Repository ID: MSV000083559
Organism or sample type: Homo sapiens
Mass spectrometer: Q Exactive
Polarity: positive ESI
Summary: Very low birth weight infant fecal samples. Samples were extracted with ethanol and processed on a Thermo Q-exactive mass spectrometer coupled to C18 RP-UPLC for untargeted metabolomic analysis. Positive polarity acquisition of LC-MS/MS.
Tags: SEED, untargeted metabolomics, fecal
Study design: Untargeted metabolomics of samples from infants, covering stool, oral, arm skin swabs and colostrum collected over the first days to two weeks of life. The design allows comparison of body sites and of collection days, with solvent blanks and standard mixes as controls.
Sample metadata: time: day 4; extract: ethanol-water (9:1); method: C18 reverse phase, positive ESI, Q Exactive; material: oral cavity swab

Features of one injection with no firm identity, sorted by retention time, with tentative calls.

{"spectrum_id": 1, "retention_time_s": 8, "charge": "1+", "pepmass": 225.1483, "mz_array": [93.0700,95.0491,95.0855,99.0441,105.0699,107.0854,109.1014,119.0857,121.1012,123.0805,125.0961,137.0962,139.0757,149.0958,155.9749,161.0959,177.9565,189.1272,200.9722,207.1013,207.1383,225.1489], "intensity_array": [25,35,32,47,24,36,15,35,25,34,22,35,22,64,57,27,46,15,42,27,100,24], "annotation": ["C7H9+","C6H7O+","C7H11+","C5H7O2+","C8H9+","C8H11+","C8H13+","C9H11+","","","","C9H13O+","C8H11O2+","C10H13O+","","C11H13O+","","C13H17O+","","","C13H19O2+","precursor"]}
Interpretation: C13H21O3+; most likely C13H20O3 as [M+H]+. No structure assigned. (p = 0.89)

{"spectrum_id": 2, "retention_time_s": 9, "charge": "1+", "pepmass": 207.1379, "mz_array": [58.0655,59.0497,69.0337,84.9596,95.0855,99.0440,105.0336,105.0698,107.0854,115.0754,119.0858,123.0805,147.0801,147.1161,149.0601,149.0960,161.0959,184.9696,189.1271,190.1075,197.0123,207.1380], "intensity_array": [8,7,7,7,7,9,20,10,18,9,16,10,8,8,33,100,20,24,8,37,8,59], "annotation": ["","C3H7O+","C4H5O+","","C7H11+","C5H7O2+","C7H5O+","C8H9+","C8H11+","C6H11O2+","C9H11+","","C10H11O+","C11H15+","C9H9O2+","C10H13O+","C11H13O+","","C13H17O+","","","precursor"]}
Interpretation: C13H19O2+; most likely C13H18O2 as [M+H]+. No structure assigned. (p = 0.87)

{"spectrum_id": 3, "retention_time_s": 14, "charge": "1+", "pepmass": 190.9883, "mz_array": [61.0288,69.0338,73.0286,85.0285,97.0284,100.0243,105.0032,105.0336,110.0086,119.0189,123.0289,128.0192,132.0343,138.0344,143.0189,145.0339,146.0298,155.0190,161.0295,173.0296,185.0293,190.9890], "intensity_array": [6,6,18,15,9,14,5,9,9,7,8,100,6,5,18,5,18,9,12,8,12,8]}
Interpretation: Unknown.

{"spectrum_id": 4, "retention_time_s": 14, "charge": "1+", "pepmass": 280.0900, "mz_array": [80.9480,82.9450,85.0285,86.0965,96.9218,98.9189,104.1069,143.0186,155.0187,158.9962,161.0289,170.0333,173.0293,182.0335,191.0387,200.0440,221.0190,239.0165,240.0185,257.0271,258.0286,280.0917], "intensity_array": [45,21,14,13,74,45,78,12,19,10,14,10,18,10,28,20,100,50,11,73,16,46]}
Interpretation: Best ion formula, uncertain: C8H20NNaO6P+. A better scan would help confirm this.

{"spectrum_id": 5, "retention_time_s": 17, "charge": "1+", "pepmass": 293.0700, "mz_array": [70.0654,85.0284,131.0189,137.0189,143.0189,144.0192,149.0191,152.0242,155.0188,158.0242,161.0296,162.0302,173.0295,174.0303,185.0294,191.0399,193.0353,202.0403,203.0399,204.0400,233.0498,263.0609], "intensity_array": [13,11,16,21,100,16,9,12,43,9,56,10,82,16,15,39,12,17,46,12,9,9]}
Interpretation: Fragments with one fitting formula: 85.0284 C4H5O2+, 70.0654 C4H8N+. Candidate ion formulas, none certain: C12H13N4O3S+ (score 0.47, explains 81%).

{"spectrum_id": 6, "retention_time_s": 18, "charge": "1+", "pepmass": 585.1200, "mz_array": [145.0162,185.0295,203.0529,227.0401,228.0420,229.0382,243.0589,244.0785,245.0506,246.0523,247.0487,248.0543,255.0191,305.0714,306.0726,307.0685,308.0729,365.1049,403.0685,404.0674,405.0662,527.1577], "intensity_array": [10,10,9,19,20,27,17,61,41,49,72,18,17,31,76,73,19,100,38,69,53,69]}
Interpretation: Candidate ion formulas, none certain: C24H29N2O11S2+ (score 0.13, explains 93%).

{"spectrum_id": 7, "retention_time_s": 20, "charge": "1+", "pepmass": 381.0800, "mz_array": [84.0445,85.0285,87.0443,97.0284,109.0280,118.0863,123.0440,127.0390,130.0499,137.0459,147.0443,158.9965,159.0280,163.0393,174.0139,193.0496,201.0070,219.0168,237.0277,245.0623,265.0591,381.0746], "intensity_array": [11,11,5,9,4,4,14,4,20,15,4,6,100,5,9,24,12,6,4,42,14,10], "annotation": ["","C4H5O2+","C4H7O2+","C5H5O2+","C6H5O2+","","C7H7O2+","C6H7O3+","","","C9H7O2+","","C6H7O5+","C9H7O3+","","C10H9O4+","","","","C8H14NaO7+","",""]}
Interpretation: Best ion formula, uncertain: C15H18NaO10+. A better scan would help confirm this. (p = 0.75)

{"spectrum_id": 8, "retention_time_s": 21, "charge": "1+", "pepmass": 274.0917, "mz_array": [70.0654,84.0445,97.0284,109.0284,114.0549,127.0390,130.0499,131.0537,142.0499,154.0498,164.0707,174.9915,192.0656,193.0020,210.0763,213.0855,226.0713,238.0710,239.0744,256.0819,256.1288,274.0912], "intensity_array": [23,23,72,15,8,8,100,6,20,7,9,44,19,35,6,9,16,56,8,20,25,11], "annotation": ["C4H8N+","C4H6NO+","C5H5O2+","C6H5O2+","C5H8NO2+","C6H7O3+","C5H8NO3+","","C6H8NO3+","C7H8NO3+","C9H10NO2+","","C10H10NO3+","","C10H12NO4+","","C10H12NO5+","C11H12NO5+","","C11H14NO6+","","precursor"]}
Interpretation: C11H16NO7+; most likely C11H19NO9 as [M+H-2H2O]+. No structure assigned. A better scan would help confirm this. (p = 0.79).
Structure candidates, most likely first: N-acetylneuraminate, CC(=O)NC1C(O)CC(O)(C(=O)O)OC1C(O)C(O)CO as [M+H-2H2O]+: 0.30; 5-N-Acetyl-2-deoxy-2,3-didehydro-neuraminic acid, CC(=O)NC1C(O)C=C(C(=O)O)OC1C(O)C(O)CO as [M+H-H2O]+: 0.25; CC1=NC2C(C=C(C(=O)O)OC2C(O)C(O)CO)O1 as [M+H]+: 0.04; Aceneuramic acid, CC(=O)NC(C(O)CC(=O)C(=O)O)C(O)C(O)C(O)CO as [M+H-2H2O]+: 0.04; not listed: 0.37
